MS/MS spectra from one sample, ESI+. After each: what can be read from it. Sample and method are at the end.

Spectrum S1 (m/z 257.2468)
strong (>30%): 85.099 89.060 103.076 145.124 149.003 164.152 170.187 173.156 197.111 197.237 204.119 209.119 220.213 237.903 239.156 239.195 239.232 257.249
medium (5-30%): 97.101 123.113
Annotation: C16H33O2+; most likely C16H32O2 as [M+H]+. No structure assigned. Much of the strong signal is not assigned to this ion. Retention 6.1 min.

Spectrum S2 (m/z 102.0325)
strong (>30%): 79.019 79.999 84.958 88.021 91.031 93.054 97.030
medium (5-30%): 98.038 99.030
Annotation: No confident match or formula. Retention 6.1 min.

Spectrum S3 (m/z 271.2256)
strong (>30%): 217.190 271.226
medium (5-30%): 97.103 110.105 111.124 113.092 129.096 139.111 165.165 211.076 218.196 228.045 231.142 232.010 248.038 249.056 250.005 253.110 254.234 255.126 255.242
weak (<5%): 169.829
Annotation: Tentative composition C16H31O3+. This scan alone may not settle the call. Much of the strong signal is not assigned to this ion. Retention 6.1 min.

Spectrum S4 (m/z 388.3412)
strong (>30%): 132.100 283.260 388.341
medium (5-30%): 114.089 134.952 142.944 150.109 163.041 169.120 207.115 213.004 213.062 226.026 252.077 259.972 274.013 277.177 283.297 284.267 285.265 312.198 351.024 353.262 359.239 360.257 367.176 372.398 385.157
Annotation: Tentative composition C22H46NO4+. This scan alone may not settle the call. Retention 6.1 min.

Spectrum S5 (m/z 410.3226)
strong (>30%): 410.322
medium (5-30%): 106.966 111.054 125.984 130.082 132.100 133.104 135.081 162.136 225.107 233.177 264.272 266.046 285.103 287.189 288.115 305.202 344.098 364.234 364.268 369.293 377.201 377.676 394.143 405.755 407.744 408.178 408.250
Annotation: Tentative composition C24H44NO4+. This scan alone may not settle the call. Retention 6.1 min.

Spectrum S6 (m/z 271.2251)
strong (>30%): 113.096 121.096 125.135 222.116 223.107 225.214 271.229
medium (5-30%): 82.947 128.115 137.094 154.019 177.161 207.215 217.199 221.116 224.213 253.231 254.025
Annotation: Tentative composition C16H31O3+. This scan alone may not settle the call. Much of the strong signal is not assigned to this ion. Retention 6.2 min.

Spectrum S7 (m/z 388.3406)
strong (>30%): 132.102 [C6H14NO2+] 283.262 [C18H35O2+] 388.340 [C22H46NO4+ precursor]
medium (5-30%): 187.010 257.781 279.230 284.262 287.189 337.178 354.272 385.153
weak (<5%): 137.096 [C9H13O+] 150.110 247.090 259.178 269.239 271.147 283.320 287.960 309.346 329.235 344.164 358.946 365.164 367.150 369.259 371.317 [C22H43O4+] 386.301
Annotation: Tentative composition C22H46NO4+. This scan alone may not settle the call. Estimated probability 0.83. Retention 6.2 min.
Candidates, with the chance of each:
  4% Dioctyl adipate, CCCCCCCCOC(=O)CCCCC(=O)OCCCCCCCC as [M+NH4]+
  3% 2-[2-(2-aminoethoxy)ethoxy]ethyl hexadecanoate, CCCCCCCCCCCCCCCC(=O)OCCOCCOCCN as [M+H]+
  3% 2-[bis(2-hydroxyethyl)amino]ethyl hexadecanoate, CCCCCCCCCCCCCCCC(=O)OCCN(CCO)CCO as [M+H]+
  90% not listed

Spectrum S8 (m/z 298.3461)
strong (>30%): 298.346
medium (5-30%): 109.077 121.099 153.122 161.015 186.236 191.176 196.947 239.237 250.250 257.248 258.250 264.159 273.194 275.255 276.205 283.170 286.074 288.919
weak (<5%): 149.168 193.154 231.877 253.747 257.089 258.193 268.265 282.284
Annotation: Tentative composition C20H44N+. This scan alone may not settle the call. Retention 6.2 min.

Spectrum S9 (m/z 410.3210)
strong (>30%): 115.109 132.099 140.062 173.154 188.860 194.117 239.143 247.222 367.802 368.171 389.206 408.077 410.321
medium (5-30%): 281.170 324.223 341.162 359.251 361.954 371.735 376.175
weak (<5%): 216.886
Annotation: Tentative composition C22H45NNaO4+. This ion alone may not settle the call. Much of the strong signal is not assigned to this ion. Retention 6.2 min.

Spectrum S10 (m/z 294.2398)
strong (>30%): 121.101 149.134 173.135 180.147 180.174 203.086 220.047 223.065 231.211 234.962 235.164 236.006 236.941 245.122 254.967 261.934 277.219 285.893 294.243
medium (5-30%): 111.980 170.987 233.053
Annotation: Composition C16H33NNaO2+; not identified further. This ion alone may not settle the call. Much of the strong signal is not assigned to this ion. Retention 6.2 min.

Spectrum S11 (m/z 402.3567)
strong (>30%): 283.262 [C18H35O2+] 402.357 [C23H48NO4+ precursor]
medium (5-30%): 131.966 173.075 284.264 284.296 [C18H38NO+] 327.064 335.043 356.772 400.348
weak (<5%): 85.028 [C4H5O2+] 173.094 176.994 206.892 254.250 266.127 283.301 [C19H39O+] 285.281 285.805 302.016 319.217 339.171 347.284 359.243 361.126 366.187 373.308 387.380
Annotation: [M]+ of C23H48NO4; a weak lead is 2-hexadecanoyloxyethyl-bis(2-hydroxyethyl)-methylazanium, CCCCCCCCCCCCCCCC(=O)OCC[N+](C)(CCO)CCO or something close to it. This scan alone may not settle the call. Estimated probability 0.64. Retention 6.3 min.
Candidates, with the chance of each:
  64% 2-hexadecanoyloxyethyl-bis(2-hydroxyethyl)-methylazanium, CCCCCCCCCCCCCCCC(=O)OCC[N+](C)(CCO)CCO as [M]+
  3% 2-[2-[2-(methylamino)ethoxy]ethoxy]ethyl hexadecanoate, CCCCCCCCCCCCCCCC(=O)OCCOCCOCCNC as [M+H]+
  33% not listed

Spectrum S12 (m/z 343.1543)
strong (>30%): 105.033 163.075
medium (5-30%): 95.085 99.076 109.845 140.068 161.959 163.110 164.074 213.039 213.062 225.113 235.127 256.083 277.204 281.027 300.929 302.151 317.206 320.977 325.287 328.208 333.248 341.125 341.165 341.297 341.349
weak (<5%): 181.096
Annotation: [M+H]+ of C20H22O5; a weak lead is Di(propylene glycol) dibenzoate, CC(COCC(C)OC(=O)c1ccccc1)OC(=O)c1ccccc1 or something close to it. Retention 6.3 min.

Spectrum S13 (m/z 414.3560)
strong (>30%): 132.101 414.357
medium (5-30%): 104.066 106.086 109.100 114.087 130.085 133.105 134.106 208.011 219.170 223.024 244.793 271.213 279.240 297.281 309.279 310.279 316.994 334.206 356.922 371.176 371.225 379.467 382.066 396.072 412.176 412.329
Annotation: Tentative composition C24H48NO4+. This scan alone may not settle the call. Retention 6.3 min.

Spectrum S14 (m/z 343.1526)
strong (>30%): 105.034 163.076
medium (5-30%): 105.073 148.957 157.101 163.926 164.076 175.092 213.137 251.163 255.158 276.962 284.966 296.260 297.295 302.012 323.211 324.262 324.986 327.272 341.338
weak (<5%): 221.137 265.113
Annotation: [M+H]+ of C20H22O5; best candidate, uncertain: Di(propylene glycol) dibenzoate, CC(COCC(C)OC(=O)c1ccccc1)OC(=O)c1ccccc1. Retention 6.3 min.

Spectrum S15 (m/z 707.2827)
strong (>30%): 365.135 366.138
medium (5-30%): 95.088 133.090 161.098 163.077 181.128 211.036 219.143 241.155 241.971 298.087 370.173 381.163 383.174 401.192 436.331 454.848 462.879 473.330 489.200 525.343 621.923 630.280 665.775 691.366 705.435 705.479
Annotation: Tentative composition C40H44NaO10+. This ion alone may not settle the call. Much of the strong signal is not assigned to this ion. Retention 6.3 min.

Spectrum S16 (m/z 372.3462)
strong (>30%): 283.261 [C18H35O2+] 284.266 372.346 [C22H46NO3+ precursor]
medium (5-30%): 88.930 107.075 125.100 136.903 181.125 200.064 226.101 227.164 250.999 259.190 267.162 275.253 285.272 310.316 337.029 340.208 351.211 354.327 355.276 363.373 370.047 370.307 370.359 370.387
weak (<5%): 243.076
Annotation: Tentative composition C22H46NO3+. This scan alone may not settle the call. Estimated probability 0.71. Retention 6.4 min.

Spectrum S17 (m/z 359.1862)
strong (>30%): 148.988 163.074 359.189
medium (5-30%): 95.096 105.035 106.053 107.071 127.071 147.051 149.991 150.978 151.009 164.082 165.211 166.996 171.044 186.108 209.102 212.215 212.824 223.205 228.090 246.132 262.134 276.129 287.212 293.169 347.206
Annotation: Tentative composition C21H27O5+. This scan alone may not settle the call. Retention 6.4 min.

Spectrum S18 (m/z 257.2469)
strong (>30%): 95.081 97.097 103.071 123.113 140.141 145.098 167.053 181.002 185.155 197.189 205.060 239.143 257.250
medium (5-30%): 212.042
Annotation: Tentative composition C16H33O2+. Retention 6.4 min.

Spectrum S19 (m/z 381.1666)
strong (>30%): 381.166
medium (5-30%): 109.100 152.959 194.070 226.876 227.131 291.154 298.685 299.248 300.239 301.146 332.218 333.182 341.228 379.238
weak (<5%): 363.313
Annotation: Tentative composition C21H26NaO5+. This ion alone may not settle the call. Retention 6.4 min.

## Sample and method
Organism: Homo sapiens
Acquired on: maXis
Method: C18 positive ESI, maXis Q-TOF
Clinical group: healthy
Treatment: personal products before study
Material: skin swab, Foot
Time: week 0
Dataset: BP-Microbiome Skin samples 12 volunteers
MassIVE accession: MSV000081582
